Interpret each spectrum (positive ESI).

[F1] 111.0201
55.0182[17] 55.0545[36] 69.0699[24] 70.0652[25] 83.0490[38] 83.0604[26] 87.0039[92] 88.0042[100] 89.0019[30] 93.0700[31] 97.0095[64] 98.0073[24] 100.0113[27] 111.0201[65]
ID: By mass alone: 55.0182 C3H3O+. Eluted at 7.1 min.

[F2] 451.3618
57.0337[3] 57.0701[69] [C4H9+] 59.0493[53] [C3H7O+] 71.0855[100] [C5H11+] 72.0888[3] 73.0284[4] 85.1011[9] [C6H13+] 89.0596[23] 101.0960[5] [C6H13O+] 113.1323[3] 117.0908[12] [C6H13O2+] 171.1741[7] [C11H23O+] 213.1846[3] 229.2160[9] [C14H29O2+]
ID: Ion formula probably C24H51O7+. This ion alone may not settle the call. Eluted at 7.1 min.

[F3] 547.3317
71.0855[3] 85.1011[2] 87.0440[11] [C4H7O2+] 89.0596[100] [C4H9O2+ (*CCOCCO)] 90.0629[2] 107.0702[3] 121.0646[2] 130.0862[6] 131.0702[3] 133.0858[58] 134.0891[2] 177.1120[15] [C8H17O4+ (*CCOCCOCCOCCO)] 221.1381[2] 291.2314[2]
ID: Likely dodecaethylene glycol, OCCOCCOCCOCCOCCOCCOCCOCCOCCOCCOCCOCCO (C24H50O13, [M+H]+). Likely class: Organooxygen compounds. Eluted at 7.1 min.
Structure candidates for C24H50O13 [M+H]+, most likely first: dodecaethylene glycol, OCCOCCOCCOCCOCCOCCOCCOCCOCCOCCOCCOCCO (0.83); not listed (0.17)

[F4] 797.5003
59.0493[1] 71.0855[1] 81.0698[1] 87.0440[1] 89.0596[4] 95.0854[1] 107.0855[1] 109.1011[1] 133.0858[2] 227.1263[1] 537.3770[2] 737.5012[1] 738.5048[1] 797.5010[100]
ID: By mass alone: 109.1011 C8H13+, 107.0855 C8H11+, 95.0854 C7H11+, 89.0596 C4H9O2+, 87.0440 C4H7O2+, 81.0698 C6H9+, 71.0855 C5H11+, 59.0493 C3H7O+. Often a marker: 89.0596 (polyethylene glycol unit); isomers are possible. Eluted at 7.2 min.

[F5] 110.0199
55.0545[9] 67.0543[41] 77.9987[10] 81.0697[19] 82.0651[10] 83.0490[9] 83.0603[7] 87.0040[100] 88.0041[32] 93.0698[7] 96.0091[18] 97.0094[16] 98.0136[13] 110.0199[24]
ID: No annotation. Eluted at 7.2 min.

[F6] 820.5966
57.0701[51] [C4H9+] 59.0494[18] [C3H7O+] 71.0855[68] [C5H11+] 85.1011[64] [C6H13+] 87.0440[18] [C4H7O2+] 89.0596[100] [C4H9O2+] 99.1167[7] [C7H15+] 117.0909[9] [C6H13O2+] 131.0702[7] [C6H11O3+] 133.0858[66] 177.1120[25] [C8H17O4+] 199.2056[10] [C13H27O+] 257.2473[7] [C16H33O2+] 820.5998[7] [C40H86NO15+ precursor]
ID: Ion C40H86NO15+, likely [M+NH4]+ of C40H82O15; structure open. Eluted at 7.2 min.
Structure candidates for C40H82O15 [M+NH4]+, most likely first: CCCCCCCCCCCCOCCOCCOCCOCCOCCOCCOCCOCCOCCOCCOCCOCCOCCOCCO (0.30); not listed (0.70)

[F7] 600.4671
57.0701[77] [C4H9+] 59.0493[27] [C3H7O+] 71.0855[98] [C5H11+] 85.1011[100] [C6H13+] 87.0439[9] [C4H7O2+] 89.0596[90] [C4H9O2+] 99.1167[13] [C7H15+] 117.0908[9] [C6H13O2+] 133.0858[71] 141.1635[9] [C10H21+] 177.1119[25] [C8H17O4+] 199.2054[22] [C13H27O+] 257.2472[15] [C16H33O2+] 327.2008[19] [C14H31O8+]
ID: Tentatively CCCCCCCCCCOCC(C)OCC(C)OCCOCCOCCOCCOCCOCCOCCO or a related isomer (C30H62O10, [M+NH4]+). Eluted at 7.2 min.
Structure candidates for C30H62O10 [M+NH4]+, most likely first: CCCCCCCCCCOCC(C)OCC(C)OCCOCCOCCOCCOCCOCCOCCO (0.66); Polidocanol, CCCCCCCCCCCCOCCOCCOCCOCCOCCOCCOCCOCCOCCO (0.07); not listed (0.27)

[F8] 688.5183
57.0701[61] [C4H9+] 59.0493[20] [C3H7O+] 71.0855[77] [C5H11+] 85.1011[75] [C6H13+] 87.0440[12] [C4H7O2+] 89.0596[100] [C4H9O2+] 99.1167[9] [C7H15+] 117.0908[9] [C6H13O2+] 133.0858[65] 177.1119[25] [C8H17O4+] 199.2054[13] [C13H27O+] 257.2471[10] [C16H33O2+] 415.2531[10] [C18H39O10+] 688.5195[9] [C34H74NO12+ precursor]
ID: Tentatively CCCCCCCCCCCCOCCOCCOCCOCCOCCOCCOCCOCCOCCOCCOCCO or a related isomer (C34H70O12, [M+NH4]+). Likely class: Organooxygen compounds. Eluted at 7.2 min.
Structure candidates for C34H70O12 [M+NH4]+, most likely first: CCCCCCCCCCCCOCCOCCOCCOCCOCCOCCOCCOCCOCCOCCOCCO (0.55); not listed (0.45)

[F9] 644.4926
57.0701[65] [C4H9+] 59.0493[20] [C3H7O+] 71.0855[79] [C5H11+] 85.1011[76] [C6H13+] 87.0439[9] [C4H7O2+] 89.0596[100] [C4H9O2+] 99.1167[10] [C7H15+] 117.0908[9] [C6H13O2+] 133.0858[67] 177.1119[26] [C8H17O4+] 199.2056[15] [C13H27O+] 257.2473[12] [C16H33O2+] 371.2271[13] [C16H35O9+] 644.4935[9] [C32H70NO11+ precursor]
ID: Tentatively CCCCCCCCCCCCOCCOCCOCCOCCOCCOCCOCCOCCOCCOCCO or a related isomer (C32H66O11, [M+NH4]+). Likely class: Organooxygen compounds. Eluted at 7.2 min.
Structure candidates for C32H66O11 [M+NH4]+, most likely first: CCCCCCCCCCCCOCCOCCOCCOCCOCCOCCOCCOCCOCCOCCO (0.53); not listed (0.47)

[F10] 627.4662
57.0701[54] [C4H9+] 59.0494[18] [C3H7O+] 71.0855[62] [C5H11+] 73.0647[5] [C4H9O+] 85.1011[58] [C6H13+] 87.0440[11] [C4H7O2+] 89.0596[100] [C4H9O2+] 99.1167[7] [C7H15+] 117.0909[8] [C6H13O2+] 130.0862[4] 133.0858[54] 177.1119[15] [C8H17O4+] 199.2054[5] [C13H27O+] 371.2266[3]
ID: Tentatively CCCCCCCCCCCCOCCOCCOCCOCCOCCOCCOCCOCCOCCOCCO or a related isomer (C32H66O11, [M+H]+). Likely class: Organooxygen compounds. Eluted at 7.2 min.
Structure candidates for C32H66O11 [M+H]+, most likely first: CCCCCCCCCCCCOCCOCCOCCOCCOCCOCCOCCOCCOCCOCCO (0.50); CC(C)CC(C)CC(CC(C)C)OCCOCCOCCOCCOCCOCCOCCOCCOCCOCCO (0.05); not listed (0.45)

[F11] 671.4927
57.0701[55] [C4H9+] 59.0494[19] [C3H7O+] 71.0855[62] [C5H11+] 73.0647[5] [C4H9O+] 85.1011[58] [C6H13+] 87.0440[14] [C4H7O2+] 89.0596[100] [C4H9O2+] 99.1167[6] [C7H15+] 117.0909[9] [C6H13O2+] 130.0862[4] 131.0702[5] [C6H11O3+] 133.0858[57] 177.1119[16] [C8H17O4+] 199.2054[5] [C13H27O+]
ID: Tentatively CCCCCCCCCCCCOCCOCCOCCOCCOCCOCCOCCOCCOCCOCCOCCO or a related isomer (C34H70O12, [M+H]+). Likely class: Organooxygen compounds. Eluted at 7.2 min.
Structure candidates for C34H70O12 [M+H]+, most likely first: CCCCCCCCCCCCOCCOCCOCCOCCOCCOCCOCCOCCOCCOCCOCCO (0.51); not listed (0.49)

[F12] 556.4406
57.0701[77] [C4H9+] 59.0494[28] [C3H7O+] 71.0855[100] [C5H11+] 85.1011[95] [C6H13+] 89.0596[98] [C4H9O2+] 99.1167[12] [C7H15+] 117.0909[8] [C6H13O2+] 133.0858[55] 141.1636[8] [C10H21+] 177.1120[27] [C8H17O4+] 199.2055[20] [C13H27O+] 257.2472[14] [C16H33O2+] 283.1748[17] [C12H27O7+] 539.4158[8] [C28H59O9+ (loss of NH3)]
ID: Likely Octaethylene glycol monododecyl ether, CCCCCCCCCCCCOCCOCCOCCOCCOCCOCCOCCOCCO or a close isomer (C28H58O9, [M+NH4]+). Likely class: Organooxygen compounds. Eluted at 7.3 min.
Structure candidates for C28H58O9 [M+NH4]+, most likely first: Octaethylene glycol monododecyl ether, CCCCCCCCCCCCOCCOCCOCCOCCOCCOCCOCCOCCO (0.72); not listed (0.28)

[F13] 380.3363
57.0701[71] [C4H9+] 59.0494[38] [C3H7O+] 71.0855[100] [C5H11+] 85.1011[77] [C6H13+] 89.0596[14] 99.1167[9] [C7H15+] 117.0909[13] [C6H13O2+] 141.1636[7] [C10H21+] 147.1013[6] [C7H15O3+] 171.1741[5] [C11H23O+] 199.2054[14] [C13H27O+ (loss of C7H19NO4)] 229.2160[5] 257.2473[10] 363.3099[20] [C20H43O5+ (loss of NH3)]
ID: Tentatively 2-[2-[2-[2-(5-methylundecoxy)ethoxy]ethoxy]ethoxy]ethanol, CCCCCCC(C)CCCCOCCOCCOCCOCCO or a related isomer (C20H42O5, [M+NH4]+). Eluted at 7.3 min.

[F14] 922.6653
71.0855[100] [C5H11+] 87.0440[8] [C4H7O2+] 89.0596[31] [C4H9O2+] 101.0960[4] 113.1323[6] [C8H17+] 117.0908[18] [C6H13O2+] 133.0858[23] 171.1741[19] [C11H23O+] 177.1119[9] [C8H17O4+] 212.2006[3] 229.2159[29] [C14H29O2+] 287.2576[4] 503.3059[4] [C22H47O12+] 922.6710[7] [C45H96NO17+ precursor]
ID: Ion C45H96NO17+, likely [M+NH4]+ of C45H92O17; structure open. Likely class: Organooxygen compounds. This scan alone may not settle the call. Eluted at 7.3 min.
Structure candidates for C45H92O17 [M+NH4]+, most likely first: CCCCCCCCCCCCCOCCOCCOCCOCCOCCOCCOCCOCCOCCOCCOCCOCCOCCOCCOCCOCCO (0.33); CC(C)CCCCCCCCCCOCCOCCOCCOCCOCCOCCOCCOCCOCCOCCOCCOCCOCCOCCOCCOCCO (0.03); not listed (0.64)

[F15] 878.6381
71.0855[100] [C5H11+] 72.0888[3] 87.0439[6] [C4H7O2+] 89.0596[28] [C4H9O2+] 101.0960[4] 113.1323[6] [C8H17+] 117.0908[16] [C6H13O2+] 133.0858[21] 171.1741[16] [C11H23O+] 177.1119[7] [C8H17O4+] 229.2159[25] [C14H29O2+] 287.2576[3] 459.2794[4] 878.6370[5] [C43H92NO16+ precursor]
ID: Tentatively CCCCCCCCCCCCCOCCOCCOCCOCCOCCOCCOCCOCCOCCOCCOCCOCCOCCOCCOCCO or a related isomer (C43H88O16, [M+NH4]+). This scan alone may not settle the call. Eluted at 7.3 min.
Structure candidates for C43H88O16 [M+NH4]+, most likely first: CCCCCCCCCCCCCOCCOCCOCCOCCOCCOCCOCCOCCOCCOCCOCCOCCOCCOCCOCCO (0.20); CC(C)CCCCCCCCCCOCCOCCOCCOCCOCCOCCOCCOCCOCCOCCOCCOCCOCCOCCOCCO (0.05); not listed (0.75)

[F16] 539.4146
57.0701[71] [C4H9+] 59.0493[32] [C3H7O+] 71.0855[86] [C5H11+] 73.0648[5] [C4H9O+] 85.1011[76] [C6H13+] 87.0440[8] [C4H7O2+] 89.0596[100] [C4H9O2+] 99.1167[9] [C7H15+] 117.0908[9] [C6H13O2+] 133.0858[51] 177.1119[17] [C8H17O4+] 199.2056[7] [C13H27O+] 257.2471[4] [C16H33O2+] 283.1747[7] [C12H27O7+]
ID: Likely Octaethylene glycol monododecyl ether, CCCCCCCCCCCCOCCOCCOCCOCCOCCOCCOCCOCCO or a close isomer (C28H58O9, [M+H]+). Likely class: Organooxygen compounds. Eluted at 7.3 min.
Structure candidates for C28H58O9 [M+H]+, most likely first: Octaethylene glycol monododecyl ether, CCCCCCCCCCCCOCCOCCOCCOCCOCCOCCOCCOCCO (0.70); not listed (0.30)

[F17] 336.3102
57.0701[78] [C4H9+] 59.0494[33] [C3H7O+] 71.0855[97] [C5H11+] 85.1011[100] [C6H13+] 89.0596[25] 99.1167[11] [C7H15+] 103.0752[5] [C5H11O2+] 117.0909[10] [C6H13O2+] 133.0858[7] 141.1636[7] [C10H21+ (loss of C8H21NO4)] 151.0963[17] [C6H15O4+ (loss of C12H27N)] 199.2055[14] 257.2472[11] [C16H33O2+ (loss of C2H9NO2)] 319.2838[17] [C18H39O4+ (loss of NH3)]
ID: Ion C18H42NO4+, likely [M+NH4]+ of C18H38O4; structure open. Eluted at 7.3 min.

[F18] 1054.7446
85.1011[92] [C6H13+] 87.0439[28] [C4H7O2+] 89.0595[100] [C4H9O2+] 99.1167[7] [C7H15+] 117.0908[19] [C6H13O2+] 130.0861[6] 131.0701[8] [C6H11O3+] 133.0857[77] 141.1635[6] [C10H21+] 175.0962[7] [C8H15O4+] 177.1119[28] [C8H17O4+] 199.2054[15] [C13H27O+] 257.2471[21] [C16H33O2+] 1054.7487[16] [C51H108NO20+ precursor]
ID: Ion formula probably C51H108NO20+. Eluted at 7.3 min.
Structure candidates for C51H104O20 [M+NH4]+, most likely first: CCCCCCCCCCOCC(C)OCC(C)OCC(C)OCCOCCOCCOCCOCCOCCOCCOCCOCCOCCOCCOCCOCCOCCOCCOCCO (in silico) (0.16); not listed (0.84)

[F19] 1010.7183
71.0855[75] [C5H11+] 85.1011[100] [C6H13+] 87.0439[26] [C4H7O2+] 89.0595[98] [C4H9O2+] 99.1167[8] [C7H15+] 117.0908[18] [C6H13O2+] 131.0701[8] [C6H11O3+] 133.0857[73] 141.1635[7] [C10H21+] 177.1119[26] [C8H17O4+] 199.2054[16] [C13H27O+] 257.2470[23] [C16H33O2+] 679.4091[6] [C30H63O16+] 1010.7219[14] [C49H104NO19+ precursor]
ID: Ion C49H104NO19+, likely [M+NH4]+ of C49H100O19; structure open. Likely class: Organooxygen compounds. Eluted at 7.4 min.
Structure candidates for C49H100O19 [M+NH4]+, most likely first: CCCCCCCCCCOCC(C)OCC(C)OCC(C)OCCOCCOCCOCCOCCOCCOCCOCCOCCOCCOCCOCCOCCOCCOCCO (in silico) (0.16); CCCCCCCCCCCCCOCCOCCOCCOCCOCCOCCOCCOCCOCCOCCOCCOCCOCCOCCOCCOCCOCCOCCO (0.04); CC(C)CCCCCCCCCCOCCOCCOCCOCCOCCOCCOCCOCCOCCOCCOCCOCCOCCOCCOCCOCCOCCOCCO (0.03); not listed (0.77)

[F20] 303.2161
57.0701[9] [C4H9+] 71.0127[14] [C3H3O2+] 89.0232[100] [C3H5O3+] 90.0266[2] 113.0596[2] 145.0857[30] [C7H13O3+ (loss of C9H18O2)] 146.0892[1]
ID: Tentatively dibutyl 2-butoxybutanedioate, CCCCOC(=O)CC(OCCCC)C(=O)OCCCC (C16H30O5, [M+H]+). Eluted at 7.4 min.
Structure candidates for C16H30O5 [M+H]+, most likely first: dibutyl 2-butoxybutanedioate, CCCCOC(=O)CC(OCCCC)C(=O)OCCCC (0.60); bis(2-methylpropyl) 2-(2-methylpropoxy)butanedioate, CC(C)COC(=O)CC(OCC(C)C)C(=O)OCC(C)C (0.09); not listed (0.31)

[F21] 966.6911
71.0855[37] [C5H11+] 73.0647[4] [C4H9O+] 85.1011[34] [C6H13+] 87.0439[23] [C4H7O2+] 89.0596[100] [C4H9O2+] 103.0752[5] [C5H11O2+] 117.0908[8] [C6H13O2+] 130.0862[5] 131.0701[8] [C6H11O3+] 133.0857[71] 175.0963[6] [C8H15O4+] 177.1119[25] [C8H17O4+] 221.1381[5] [C10H21O5+] 966.6912[10] [C47H100NO18+ precursor]
ID: Tentatively CCCCCCCCCCCCCOCCOCCOCCOCCOCCOCCOCCOCCOCCOCCOCCOCCOCCOCCOCCOCCOCCO or a related isomer (C47H96O18, [M+NH4]+). Eluted at 7.4 min.
Structure candidates for C47H96O18 [M+NH4]+, most likely first: CCCCCCCCCCCCCOCCOCCOCCOCCOCCOCCOCCOCCOCCOCCOCCOCCOCCOCCOCCOCCOCCO (0.28); CC(C)CCCCCCCCCCOCCOCCOCCOCCOCCOCCOCCOCCOCCOCCOCCOCCOCCOCCOCCOCCOCCO (0.15); not listed (0.57)

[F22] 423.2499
57.0701[2] 134.9837[2] 152.9945[14] [C3H6O5P+] 162.9788[18] [C4H4O5P+] 180.9894[100] [C4H6O6P+] 181.9927[3] 199.0000[6] [C4H8O7P+] 222.0160[6] 237.0519[17] [C8H14O6P+ (loss of C12H26O)] 255.0624[2] 293.1144[6] [C12H22O6P+ (loss of C8H18O)] 311.1249[6] [C12H24O7P+ (loss of C8H16)] 349.1768[1] 367.1875[3]
ID: Likely dibutyl 2-dibutoxyphosphorylbutanedioate, CCCCOC(=O)CC(C(=O)OCCCC)P(=O)(OCCCC)OCCCC (C20H39O7P, [M+H]+). Eluted at 7.4 min.
Structure candidates for C20H39O7P [M+H]+, most likely first: dibutyl 2-dibutoxyphosphorylbutanedioate, CCCCOC(=O)CC(C(=O)OCCCC)P(=O)(OCCCC)OCCCC (0.75); not listed (0.25)

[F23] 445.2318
71.0855[2] [C5H11+] 89.0596[3] [C4H9O2+] 151.0963[2] [C6H15O4+] 177.0285[3] [C4H11NaO4P+] 179.0676[12] [C8H12NaO3+] 259.0339[12] [C8H13NaO6P+ (loss of C12H26O)] 287.1014[3] [C11H21NaO5P+ (loss of C9H18O2)] 315.0963[17] [C12H21NaO6P+ (loss of C8H18O)] 333.1069[6] [C12H23NaO7P+ (loss of C8H16)] 343.1639[5] [C15H29NaO5P+ (loss of C5H10O2)] 371.1587[4] [C16H29NaO6P+ (loss of C4H10O)] 389.1693[17] [C16H31NaO7P+ (loss of C4H8)] 390.1723[2] 445.2320[100] [C20H39NaO7P+ precursor]
ID: Tentatively dibutyl 2-dibutoxyphosphorylbutanedioate, CCCCOC(=O)CC(C(=O)OCCCC)P(=O)(OCCCC)OCCCC (C20H39O7P, [M+Na]+). Likely class: Organic phosphonic acids and derivatives. Eluted at 7.5 min.
Structure candidates for C20H39O7P [M+Na]+, most likely first: dibutyl 2-dibutoxyphosphorylbutanedioate, CCCCOC(=O)CC(C(=O)OCCCC)P(=O)(OCCCC)OCCCC (0.53); CC(C)COC(=O)CC(C(=O)OCC(C)C)P(=O)(OCC(C)C)OCC(C)C (in silico) (0.06); not listed (0.41)

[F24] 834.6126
59.0493[15] [C3H7O+] 71.0855[52] [C5H11+] 85.1011[44] [C6H13+] 87.0439[19] [C4H7O2+] 89.0595[100] [C4H9O2+] 99.1167[6] [C7H15+] 103.0752[6] [C5H11O2+] 117.0908[7] [C6H13O2+] 131.0701[6] [C6H11O3+] 133.0857[69] 175.0962[5] [C8H15O4+] 177.1118[25] [C8H17O4+] 221.1381[5] [C10H21O5+] 834.6148[6] [C41H88NO15+ precursor]
ID: Tentatively CCCCCCCCCCCCCOCCOCCOCCOCCOCCOCCOCCOCCOCCOCCOCCOCCOCCOCCO or a related isomer (C41H84O15, [M+NH4]+). Likely class: Organooxygen compounds. Eluted at 7.5 min.
Structure candidates for C41H84O15 [M+NH4]+, most likely first: CCCCCCCCCCCCCOCCOCCOCCOCCOCCOCCOCCOCCOCCOCCOCCOCCOCCOCCO (0.15); CCCCCCCCCCOCC(C)OCC(C)OCC(C)OCCOCCOCCOCCOCCOCCOCCOCCOCCOCCOCCO (in silico) (0.10); not listed (0.75)

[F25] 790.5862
57.0701[60] [C4H9+] 59.0493[17] [C3H7O+] 71.0855[58] [C5H11+] 85.1011[47] [C6H13+] 87.0439[17] [C4H7O2+] 89.0596[100] [C4H9O2+] 99.1167[6] [C7H15+] 103.0752[6] [C5H11O2+] 117.0909[8] [C6H13O2+] 131.0702[6] [C6H11O3+] 133.0857[69] 177.1119[25] [C8H17O4+] 221.1380[5] [C10H21O5+] 790.5872[5] [C39H84NO14+ precursor]
ID: Ion C39H84NO14+, likely [M+NH4]+ of C39H80O14; structure open. Likely class: Organooxygen compounds. Eluted at 7.5 min.
Structure candidates for C39H80O14 [M+NH4]+, most likely first: CCCCCCCCCCCCCOCCOCCOCCOCCOCCOCCOCCOCCOCCOCCOCCOCCOCCO (0.26); CC(C)CCCCCCCCCCOCCOCCOCCOCCOCCOCCOCCOCCOCCOCCOCCOCCOCCO (0.05); not listed (0.69)

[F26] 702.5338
57.0701[88] [C4H9+] 59.0493[39] [C3H7O+] 71.0855[100] [C5H11+] 85.1010[94] [C6H13+] 87.0439[13] [C4H7O2+] 89.0595[99] [C4H9O2+] 99.1167[13] [C7H15+] 117.0908[15] [C6H13O2+] 133.0857[67] 177.1118[26] [C8H17O4+] 199.2054[15] [C13H27O+] 257.2470[20] [C16H33O2+] 371.2269[8] [C16H35O9+] 702.5357[7] [C35H76NO12+ precursor]
ID: Ion C35H76NO12+, likely [M+NH4]+ of C35H72O12; structure open. Likely class: Organooxygen compounds. Eluted at 7.5 min.
Structure candidates for C35H72O12 [M+NH4]+, most likely first: CCCCCCCCCCOCC(C)OCC(C)OCC(C)OCCOCCOCCOCCOCCOCCOCCOCCO (in silico) (0.15); CCCCCCCCCCCCCOCCOCCOCCOCCOCCOCCOCCOCCOCCOCCOCCO (0.04); not listed (0.81)

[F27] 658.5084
57.0701[86] [C4H9+] 59.0493[39] [C3H7O+] 71.0855[100] [C5H11+] 85.1011[98] [C6H13+] 87.0439[11] [C4H7O2+] 89.0596[87] [C4H9O2+] 99.1167[12] [C7H15+] 117.0908[15] [C6H13O2+] 133.0857[67] 177.1119[24] [C8H17O4+] 199.2054[18] [C13H27O+] 257.2472[23] [C16H33O2+] 327.2009[12] [C14H31O8+] 658.5093[7] [C33H72NO11+ precursor]
ID: Tentatively C13-Alcohol-10-ethoxylate, CCCCCCCCCCCCCOCCOCCOCCOCCOCCOCCOCCOCCOCCOCCO or a related isomer (C33H68O11, [M+NH4]+). Likely class: Organooxygen compounds. Eluted at 7.6 min.
Structure candidates for C33H68O11 [M+NH4]+, most likely first: C13-Alcohol-10-ethoxylate, CCCCCCCCCCCCCOCCOCCOCCOCCOCCOCCOCCOCCOCCOCCO (0.38); CC(C)CCCCCCCCCCOCCOCCOCCOCCOCCOCCOCCOCCOCCOCCO (0.04); not listed (0.58)

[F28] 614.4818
57.0701[84] [C4H9+] 59.0493[40] [C3H7O+] 71.0855[100] [C5H11+] 85.1011[100] [C6H13+] 87.0440[8] [C4H7O2+] 89.0596[83] [C4H9O2+] 99.1167[13] [C7H15+] 117.0908[15] [C6H13O2+] 133.0857[58] 177.1119[25] [C8H17O4+] 199.2054[18] [C13H27O+] 257.2471[26] [C16H33O2+] 283.1747[13] [C12H27O7+] 614.4822[8] [C31H68NO10+ precursor]
ID: Tentatively CCCCCCCCCCOCC(C)OCC(C)OCC(C)OCCOCCOCCOCCOCCOCCO or a related isomer (C31H64O10, [M+NH4]+). Likely class: Organooxygen compounds. Eluted at 7.6 min.
Structure candidates for C31H64O10 [M+NH4]+, most likely first: CCCCCCCCCCOCC(C)OCC(C)OCC(C)OCCOCCOCCOCCOCCOCCO (0.60); CCCCCCCCCCCCCOCCOCCOCCOCCOCCOCCOCCOCCOCCO (0.06); not listed (0.34)

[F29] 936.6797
71.0855[100] [C5H11+] 87.0440[7] [C4H7O2+] 89.0596[24] [C4H9O2+] 101.0960[4] [C6H13O+] 113.1323[5] [C8H17+] 117.0908[19] [C6H13O2+] 133.0858[18] 171.1741[18] [C11H23O+] 177.1118[6] [C8H17O4+] 212.2004[4] [C13H26NO+] 229.2159[30] [C14H29O2+] 287.2576[4] 459.2793[4] [C20H43O11+] 936.6879[7] [C46H98NO17+ precursor]
ID: Ion C46H98NO17+, likely [M+NH4]+ of C46H94O17; structure open. Likely class: Organooxygen compounds. This scan alone may not settle the call. Eluted at 7.6 min.
Structure candidates for C46H94O17 [M+NH4]+, most likely first: CCCCCCCCCCOCC(C)OCC(C)OCC(C)OCC(C)OCCOCCOCCOCCOCCOCCOCCOCCOCCOCCOCCOCCO (in silico) (0.13); not listed (0.87)

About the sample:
Source given for the study: built environment
Acquired on: Q Exactive
Extract: 50% ethanol
Setting: office building
Material: metal surface swab
Method: C18 positive ESI Q Exactive Plus
Surface location: water_fountain
Project: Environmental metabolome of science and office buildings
Keywords: built environment
